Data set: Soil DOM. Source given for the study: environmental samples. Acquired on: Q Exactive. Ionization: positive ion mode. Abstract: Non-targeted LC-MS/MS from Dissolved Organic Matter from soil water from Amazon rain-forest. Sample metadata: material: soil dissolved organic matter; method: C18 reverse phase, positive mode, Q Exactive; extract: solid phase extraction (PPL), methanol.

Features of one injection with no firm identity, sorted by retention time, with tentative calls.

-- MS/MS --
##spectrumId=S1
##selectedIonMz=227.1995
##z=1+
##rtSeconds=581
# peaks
90.9762   100
95.0851   79 <C7H11+>
107.0850   30 <C8H11+>
109.1007   84 <C8H13+>
121.1005   47 <C9H13+>
123.1161   36 <C9H15+>
135.1162   42
149.1318   48 <C11H17+>
151.1475   69 <C11H19+>
191.1785   65 <C14H23+>
ID: Ion C14H27O2+, likely [M+H]+ of C14H26O2; structure open.

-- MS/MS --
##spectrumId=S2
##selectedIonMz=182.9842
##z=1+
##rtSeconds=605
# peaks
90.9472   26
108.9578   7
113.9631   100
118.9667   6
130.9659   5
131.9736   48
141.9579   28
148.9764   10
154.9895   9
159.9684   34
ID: Reads as iron adduct ion (FeC5H7N2O2+).

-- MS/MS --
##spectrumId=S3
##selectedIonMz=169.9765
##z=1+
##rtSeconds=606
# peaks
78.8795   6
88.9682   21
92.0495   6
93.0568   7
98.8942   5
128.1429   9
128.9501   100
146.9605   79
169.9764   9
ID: Likely inorganic or metal-containing ion.

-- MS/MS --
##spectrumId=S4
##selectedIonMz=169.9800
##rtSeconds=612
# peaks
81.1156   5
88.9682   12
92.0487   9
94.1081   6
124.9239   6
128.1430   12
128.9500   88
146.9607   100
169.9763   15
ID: Likely inorganic or metal-containing ion.

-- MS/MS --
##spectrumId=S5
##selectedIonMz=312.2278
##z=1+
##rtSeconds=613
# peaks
98.9837   100 <H4O4P+>
116.9942   2
155.0462   20 <C4H12O4P+>
211.1085   14 <C8H20O4P+>
267.1706   10 <C12H28O4P+>
ID: Ion C14H35NO4P+, likely [M+NH4]+ of C14H31O4P; structure open. Likely class: Organic phosphoric acids and derivatives.
Structure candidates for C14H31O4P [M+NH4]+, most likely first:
dibutyl hexyl phosphate, CCCCCCOP(=O)(OCCCC)OCCCC (0.11)
butyl ethyl octyl phosphate, CCCCCCCCOP(=O)(OCC)OCCCC (0.04)
not listed (0.85)

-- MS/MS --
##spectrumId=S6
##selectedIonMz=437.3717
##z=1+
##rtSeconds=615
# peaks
81.0697   41 <C6H9+>
95.0852   45 <C7H11+>
109.1009   32 <C8H13+>
121.1005   29 <C9H13+>
367.2984   31
384.3240   59 <C26H42NO+>
385.3087   100
402.3347   99 <C26H44NO2+>
403.3189   33
437.3719   44 <C26H49N2O3+ (precursor)>
ID: The ion is C26H49N2O3+. A better scan would help confirm this.

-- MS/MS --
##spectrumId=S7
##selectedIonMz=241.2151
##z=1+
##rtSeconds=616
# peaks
81.0697   20 <C6H9+>
83.0853   8 <C6H11+>
95.0851   22 <C7H11+>
107.0850   8 <C8H11+>
109.1007   22 <C8H13+>
123.1166   16 <C9H15+>
135.1165   11
149.1320   7
205.1938   7 <C15H25+>
241.2151   100 <C15H29O2+ (precursor)>
ID: Ion C15H29O2+, likely [M+H]+ of C15H28O2; structure open.

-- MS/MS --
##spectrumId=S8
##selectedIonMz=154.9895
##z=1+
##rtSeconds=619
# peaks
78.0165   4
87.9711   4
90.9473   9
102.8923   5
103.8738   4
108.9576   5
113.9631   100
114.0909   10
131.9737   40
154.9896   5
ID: Likely inorganic or metal-containing ion.

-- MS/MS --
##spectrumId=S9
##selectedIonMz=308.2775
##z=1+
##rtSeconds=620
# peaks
83.0854   1
85.1009   25 <C6H13+>
89.0594   100
99.1162   2
102.0353   1
107.0698   7 <C4H11O3+>
133.0854   30
141.1628   1
151.0958   70 <C6H15O4+>
291.2514   23 <C16H35O4+>
ID: [M+NH4]+ of C16H34O4; a weak lead is 2-[2-(2-decoxyethoxy)ethoxy]ethanol, CCCCCCCCCCOCCOCCOCCO or something close to it. Likely class: Organooxygen compounds.
Structure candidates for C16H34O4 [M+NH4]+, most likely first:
2-[2-(2-decoxyethoxy)ethoxy]ethanol, CCCCCCCCCCOCCOCCOCCO (0.56)
2-[2-[2-(8-methylnonoxy)ethoxy]ethoxy]ethanol, CC(C)CCCCCCCOCCOCCOCCO (0.11)
not listed (0.33)

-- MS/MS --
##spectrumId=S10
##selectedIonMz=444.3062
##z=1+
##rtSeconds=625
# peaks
83.0853   18 <C6H11+>
98.9837   8 <H4O4P+>
101.0957   23 <C6H13O+>
124.9993   2
143.0098   12 <C2H8O5P+>
199.0720   100 <C6H16O5P+>
243.0984   2
299.1600   79 <C12H28O6P+>
311.2913   2
399.2489   42 <C18H40O7P+>
ID: Ion C20H47NO7P+, likely [M+NH4]+ of C20H43O7P; structure open.
Structure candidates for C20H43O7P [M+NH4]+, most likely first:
CCCCCCOCCOP(=O)(OCCOCCCC)OCCOCCCC (in silico) (0.10)
not listed (0.90)

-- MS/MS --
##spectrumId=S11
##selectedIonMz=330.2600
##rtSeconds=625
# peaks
81.0696   9 <C6H9+>
83.0853   8 <C6H11+>
85.0645   50 <C5H9O+>
95.0486   26 <C6H7O+>
95.0851   37 <C7H11+>
109.1007   24 <C8H13+>
113.0592   100 <C6H9O2+>
131.0697   85 <C6H11O3+>
295.2245   8
313.2346   12 <C16H34NaO4+>
ID: Tentative composition C16H37NNaO4+. Another ion of the same compound would help confirm this.

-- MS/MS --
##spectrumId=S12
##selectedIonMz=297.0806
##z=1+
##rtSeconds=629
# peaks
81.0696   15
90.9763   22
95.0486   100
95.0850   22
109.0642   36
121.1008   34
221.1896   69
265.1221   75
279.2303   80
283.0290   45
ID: No confident formula. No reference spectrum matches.

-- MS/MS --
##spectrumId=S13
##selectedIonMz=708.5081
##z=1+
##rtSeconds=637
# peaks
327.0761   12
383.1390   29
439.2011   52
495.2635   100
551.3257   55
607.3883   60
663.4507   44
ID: Mass differences fit C2H7N to 663.4507. Tentative formulas, best first: C44H71NO4P+, score 0.16. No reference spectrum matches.

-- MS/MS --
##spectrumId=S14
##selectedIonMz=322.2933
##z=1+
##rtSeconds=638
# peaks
85.1010   18 <C6H13+>
89.0594   100
99.1168   2
107.0699   9 <C4H11O3+>
133.0853   29
151.0959   73 <C6H15O4+>
182.0055   1
299.0594   8
305.2663   23 <C17H37O4+>
313.9190   1
ID: [M+NH4]+ of C17H36O4; a weak lead is 2-[2-(2-undecoxyethoxy)ethoxy]ethanol, CCCCCCCCCCCOCCOCCOCCO or something close to it. Likely class: Organooxygen compounds.
Structure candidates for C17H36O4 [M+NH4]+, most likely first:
2-[2-(2-undecoxyethoxy)ethoxy]ethanol, CCCCCCCCCCCOCCOCCOCCO (0.69)
2-[2-[2-(9-methyldecoxy)ethoxy]ethoxy]ethanol, CC(C)CCCCCCCCOCCOCCOCCO (0.07)
not listed (0.24)

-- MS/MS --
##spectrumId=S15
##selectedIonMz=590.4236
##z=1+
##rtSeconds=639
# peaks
85.1009   28 <C6H13+>
87.0438   9 <C4H7O2+>
89.0594   100
121.0643   29 <C8H9O+>
133.0853   86
147.0794   8 <C10H11O+>
177.1116   21
247.2052   36 <C17H27O+>
291.2305   44 <C19H31O2+>
573.3956   8 <C31H57O9+>
ID: [M+NH4]+ of C31H56O9; a weak lead is CCCCCCCCCc1ccc(OCCOCCOCCOCCOCCOCCOCCOCCO)cc1 or something close to it. Likely class: Phenol ethers.
Structure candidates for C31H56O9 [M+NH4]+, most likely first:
CCCCCCCCCc1ccc(OCCOCCOCCOCCOCCOCCOCCOCCO)cc1 (0.30)
CCCCCCC(C)(C)c1ccc(OCCOCCOCCOCCOCCOCCOCCOCCO)cc1 (0.20)
not listed (0.50)

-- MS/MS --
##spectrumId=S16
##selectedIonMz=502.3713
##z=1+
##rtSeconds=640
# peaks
85.1008   23 <C6H13+>
89.0594   100
121.0643   63 <C8H9O+>
133.0853   74
165.0904   45 <C10H13O2+>
177.1113   23
247.2046   33 <C17H27O+>
291.2304   45
359.2047   55 <C18H31O7+>
485.3447   34 <C27H49O7+>
ID: [M+NH4]+ of C27H48O7; a weak lead is CCCCCCCCCc1ccc(OCCOCCOCCOCCOCCOCCO)cc1 or something close to it. Likely class: Benzene and substituted derivatives.
Structure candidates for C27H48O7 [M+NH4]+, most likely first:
CCCCCCC(C)(C)c1ccc(OCCOCCOCCOCCOCCOCCO)cc1 (0.21)
CCCCCCCCCc1ccc(OCCOCCOCCOCCOCCOCCO)cc1 (0.14)
not listed (0.65)

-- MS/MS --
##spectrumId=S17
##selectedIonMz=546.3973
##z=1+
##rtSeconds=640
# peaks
85.1009   11 <C6H13+>
89.0593   100
121.0642   43 <C8H9O+>
133.0855   75
165.0905   30 <C10H13O2+>
177.1112   21
247.2044   21 <C17H27O+>
291.2301   32 <C19H31O2+>
403.2328   20
529.3700   21 <C29H53O8+>
ID: [M+NH4]+ of C29H52O8; a weak lead is CCCCCCCCCc1ccc(OCCOCCOCCOCCOCCOCCOCCO)cc1 or something close to it. Likely class: Benzene and substituted derivatives.
Structure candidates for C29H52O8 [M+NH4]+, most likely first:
CCCCCCCCCc1ccc(OCCOCCOCCOCCOCCOCCOCCO)cc1 (0.22)
CCCCCCC(C)(C)c1ccc(OCCOCCOCCOCCOCCOCCOCCO)cc1 (0.18)
not listed (0.60)

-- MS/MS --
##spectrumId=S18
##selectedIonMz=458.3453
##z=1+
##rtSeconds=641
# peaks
85.1011   21 <C6H13+>
89.0594   83
121.0643   75 <C8H9O+>
133.0853   69
165.0905   59 <C10H13O2+>
209.1163   24 <C12H17O3+>
247.2044   17 <C17H27O+>
291.2303   18
315.1788   100 <C16H27O6+>
441.3200   21 <C25H45O6+>
ID: [M+NH4]+ of C25H44O6; a weak lead is CCCCCCCCCc1ccc(OCCOCCOCCOCCOCCO)cc1 or something close to it. Likely class: Benzene and substituted derivatives.
Structure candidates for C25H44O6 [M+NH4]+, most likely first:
CCCCCCC(C)(C)c1ccc(OCCOCCOCCOCCOCCO)cc1 (0.28)
CCCCCCCCCc1ccc(OCCOCCOCCOCCOCCO)cc1 (0.14)
not listed (0.58)

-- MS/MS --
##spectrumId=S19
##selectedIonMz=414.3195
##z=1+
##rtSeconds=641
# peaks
85.1009   20 <C6H13+>
89.0594   43
93.0695   8 <C7H9+>
121.0643   67 <C8H9O+>
133.0854   18
147.0799   7 <C10H11O+>
165.0903   44 <C10H13O2+>
209.1160   14 <C12H17O3+>
271.1527   100 <C14H23O5+>
397.2937   9 <C23H41O5+>
ID: Ion C23H44NO5+, likely [M+NH4]+ of C23H40O5; structure open.
Structure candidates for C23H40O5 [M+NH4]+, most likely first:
CCCCCCC(C)(C)c1ccc(OCCOCCOCCOCCO)cc1 (0.30)
not listed (0.70)

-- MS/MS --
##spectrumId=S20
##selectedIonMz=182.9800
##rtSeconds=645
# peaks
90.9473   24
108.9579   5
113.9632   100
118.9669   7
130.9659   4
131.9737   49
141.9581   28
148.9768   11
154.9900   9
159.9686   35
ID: Likely inorganic or metal-containing ion.

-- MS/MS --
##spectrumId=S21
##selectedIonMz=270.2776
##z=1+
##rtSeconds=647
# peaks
158.1540   18 <C9H20NO+>
228.1461   7
270.2780   100 <C17H36NO+ (precursor)>
ID: The ion is C17H36NO+. A better scan would help confirm this.
Structure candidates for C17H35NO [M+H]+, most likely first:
Capsi-amide, CC(=O)NCCCCCCCCCCCCC(C)C (0.09)
N-dodecylpentanamide, CCCCCCCCCCCCNC(=O)CCCC (0.06)
N-octylnonanamide, CCCCCCCCNC(=O)CCCCCCCC (0.03)
not listed (0.82)

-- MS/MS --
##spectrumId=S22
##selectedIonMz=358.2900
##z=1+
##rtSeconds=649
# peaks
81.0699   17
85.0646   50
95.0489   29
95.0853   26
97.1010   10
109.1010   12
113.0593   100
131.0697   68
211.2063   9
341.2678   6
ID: No confident formula. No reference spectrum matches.

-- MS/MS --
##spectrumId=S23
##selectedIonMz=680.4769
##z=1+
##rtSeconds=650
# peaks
307.1065   1
327.0763   15 <C18H16O4P+>
383.1392   33 <C22H24O4P+>
439.2014   57 <C26H32O4P+>
495.2638   100 <C30H40O4P+>
551.3260   48 <C34H48O4P+>
607.3885   48 <C38H56O4P+>
663.4510   28 <C42H64O4P+>
ID: [M+NH4]+ of C42H63O4P, probably Tris(2,4-di-tert-butylphenyl)phosphate, CC(C)(C)c1ccc(OP(=O)(Oc2ccc(C(C)(C)C)cc2C(C)(C)C)Oc2ccc(C(C)(C)C)cc2C(C)(C)C)c(C(C)(C)C)c1. Likely class: Organic phosphoric acids and derivatives.
Structure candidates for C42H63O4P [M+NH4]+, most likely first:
Tris(2,4-di-tert-butylphenyl)phosphate, CC(C)(C)c1ccc(OP(=O)(Oc2ccc(C(C)(C)C)cc2C(C)(C)C)Oc2ccc(C(C)(C)C)cc2C(C)(C)C)c(C(C)(C)C)c1 (0.74)
not listed (0.26)

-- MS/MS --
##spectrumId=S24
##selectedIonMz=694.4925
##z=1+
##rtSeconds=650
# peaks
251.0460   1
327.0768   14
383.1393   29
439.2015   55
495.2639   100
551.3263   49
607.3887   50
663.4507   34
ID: Mass differences fit CH5N to 663.4507. Tentative formulas, best first: C43H69NO4P+, score 0.19. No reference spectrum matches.

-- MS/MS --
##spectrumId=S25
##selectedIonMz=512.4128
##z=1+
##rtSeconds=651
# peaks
85.1009   17 <C6H13+>
89.0594   100 <C4H9O2+>
97.1007   5 <C7H13+>
117.0907   6 <C6H13O2+>
133.0853   56 <C6H13O3+>
177.1116   17 <C8H17O4+>
257.2463   9 <C16H33O2+>
301.2721   5
327.2003   8 <C14H31O8+>
495.3868   15 <C26H55O8+>
ID: Likely Dodecylheptaglycol, CCCCCCCCCCCCOCCOCCOCCOCCOCCOCCOCCO or a close isomer (C26H54O8, [M+NH4]+). Likely class: Organooxygen compounds.
Structure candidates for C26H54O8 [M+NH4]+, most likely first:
Dodecylheptaglycol, CCCCCCCCCCCCOCCOCCOCCOCCOCCOCCOCCO (0.70)
not listed (0.30)

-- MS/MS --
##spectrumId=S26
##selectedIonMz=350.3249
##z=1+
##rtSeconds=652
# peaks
85.1009   47 <C6H13+>
87.0438   2
89.0594   67
99.1165   4 <C7H15+>
107.0698   6 <C4H11O3+>
113.1320   1
133.0852   21
151.0959   100 <C6H15O4+>
185.1524   2
333.2988   24 <C19H41O4+>
ID: [M+NH4]+ of C19H40O4; a weak lead is 2-[2-(2-tridecoxyethoxy)ethoxy]ethanol, CCCCCCCCCCCCCOCCOCCOCCO or something close to it. Likely class: Organooxygen compounds.
Structure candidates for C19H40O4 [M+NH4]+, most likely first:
2-[2-(2-tridecoxyethoxy)ethoxy]ethanol, CCCCCCCCCCCCCOCCOCCOCCO (0.57)
not listed (0.43)

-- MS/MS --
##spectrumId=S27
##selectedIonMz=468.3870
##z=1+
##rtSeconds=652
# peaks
85.1010   9 <C6H13+>
89.0595   100
107.0700   3
113.1320   2
133.0854   55
167.0319   2
177.1118   14
257.2460   8 <C16H33O2+>
283.1740   12 <C12H27O7+>
451.3580   20
ID: Ion C24H54NO7+, likely [M+NH4]+ of C24H50O7; structure open. Likely class: Organooxygen compounds.
Structure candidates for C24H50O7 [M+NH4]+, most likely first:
Hexaethylene glycol monododecyl ether, CCCCCCCCCCCCOCCOCCOCCOCCOCCOCCO (0.38)
CCCCCCCCCCC(C)OCCOCCOCCOCCOCCOCCO (in silico) (0.05)
not listed (0.57)

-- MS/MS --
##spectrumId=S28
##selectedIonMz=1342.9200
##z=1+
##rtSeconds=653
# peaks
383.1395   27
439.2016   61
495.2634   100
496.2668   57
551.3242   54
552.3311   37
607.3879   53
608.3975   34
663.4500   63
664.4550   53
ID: The ion is C84H130NO8P2+. Another ion of the same compound would help confirm this. Much of the strong signal is not assigned to this ion.

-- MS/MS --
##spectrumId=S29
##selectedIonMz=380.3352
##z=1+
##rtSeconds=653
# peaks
85.1010   15 <C6H13+>
89.0594   100
107.0700   7 <C4H11O3+>
133.0854   41
151.0957   7 <C6H15O4+>
177.1118   10
195.1219   36 <C8H19O5+>
257.2460   3
363.3094   39 <C20H43O5+>
380.3316   3 <C20H46NO5+ (precursor)>
ID: Likely 3,6,9,12-Tetraoxatetracosan-1-ol, CCCCCCCCCCCCOCCOCCOCCOCCO or a close isomer (C20H42O5, [M+NH4]+). Likely class: Organooxygen compounds.
Structure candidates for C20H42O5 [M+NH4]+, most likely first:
3,6,9,12-Tetraoxatetracosan-1-ol, CCCCCCCCCCCCOCCOCCOCCOCCO (0.83)
2-[2-[2-[2-(3-methylundecoxy)ethoxy]ethoxy]ethoxy]ethanol, CCCCCCCCC(C)CCOCCOCCOCCOCCO (0.06)
not listed (0.11)

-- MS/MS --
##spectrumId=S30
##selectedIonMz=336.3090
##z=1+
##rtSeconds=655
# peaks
81.0697   6 <C6H9+>
83.0853   7 <C6H11+>
85.1009   17 <C6H13+>
89.0594   100
95.0853   11 <C7H11+>
97.1008   5 <C7H13+>
107.0697   6 <C4H11O3+>
133.0853   29
151.0959   73 <C6H15O4+>
319.2817   21
ID: Likely Triethylene Glycol Monododecyl Ether, CCCCCCCCCCCCOCCOCCOCCO or a close isomer (C18H38O4, [M+NH4]+). Likely class: Organooxygen compounds.
Structure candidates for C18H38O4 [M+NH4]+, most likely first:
Triethylene Glycol Monododecyl Ether, CCCCCCCCCCCCOCCOCCOCCO (0.71)
2-[2-[2-(10-methylundecoxy)ethoxy]ethoxy]ethanol, CC(C)CCCCCCCCCOCCOCCOCCO (0.06)
2-[2-[2-(3-methylundecoxy)ethoxy]ethoxy]ethanol, CCCCCCCCC(C)CCOCCOCCOCCO (0.05)
2-[2-[2-(9-methylundecoxy)ethoxy]ethoxy]ethanol, CCC(C)CCCCCCCCOCCOCCOCCO (0.04)
2-[2-[2-(5-methylundecoxy)ethoxy]ethoxy]ethanol, CCCCCCC(C)CCCCOCCOCCOCCO (0.03)
not listed (0.11)

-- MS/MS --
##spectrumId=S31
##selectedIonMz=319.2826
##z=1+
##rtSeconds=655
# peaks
85.1009   16 <C6H13+>
89.0595   100
91.9127   15
107.0700   6 <C4H11O3+>
133.0855   8
151.0959   38 <C6H15O4+>
251.0880   4
254.8429   4
272.8541   7
278.8180   4
ID: Likely Triethylene Glycol Monododecyl Ether, CCCCCCCCCCCCOCCOCCOCCO or a close isomer (C18H38O4, [M+H]+). Likely class: Organooxygen compounds.
Structure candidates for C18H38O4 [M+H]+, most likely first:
Triethylene Glycol Monododecyl Ether, CCCCCCCCCCCCOCCOCCOCCO (0.78)
not listed (0.22)

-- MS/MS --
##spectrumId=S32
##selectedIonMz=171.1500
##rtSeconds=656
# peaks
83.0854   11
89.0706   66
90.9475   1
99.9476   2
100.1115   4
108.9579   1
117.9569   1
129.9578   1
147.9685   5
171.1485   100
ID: No confident formula. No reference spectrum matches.

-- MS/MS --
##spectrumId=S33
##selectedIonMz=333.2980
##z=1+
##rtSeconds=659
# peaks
85.1010   33 <C6H13+>
89.0593   100
114.0877   4
133.0853   11
151.0958   50 <C6H15O4+>
248.9312   5
ID: [M+H]+ of C19H40O4; a weak lead is 2-[2-(2-tridecoxyethoxy)ethoxy]ethanol, CCCCCCCCCCCCCOCCOCCOCCO or something close to it. Likely class: Organooxygen compounds.
Structure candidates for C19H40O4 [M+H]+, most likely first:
2-[2-(2-tridecoxyethoxy)ethoxy]ethanol, CCCCCCCCCCCCCOCCOCCOCCO (0.61)
2-[2-[2-(11-methyldodecoxy)ethoxy]ethoxy]ethanol, CC(C)CCCCCCCCCCOCCOCCOCCO (0.04)
not listed (0.35)

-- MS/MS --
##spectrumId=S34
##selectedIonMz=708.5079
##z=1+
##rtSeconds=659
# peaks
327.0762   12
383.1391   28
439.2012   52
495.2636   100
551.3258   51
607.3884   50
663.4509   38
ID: Mass differences fit C2H7N to 663.4509. Tentative formulas, best first: C44H71NO4P+, score 0.18. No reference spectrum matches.
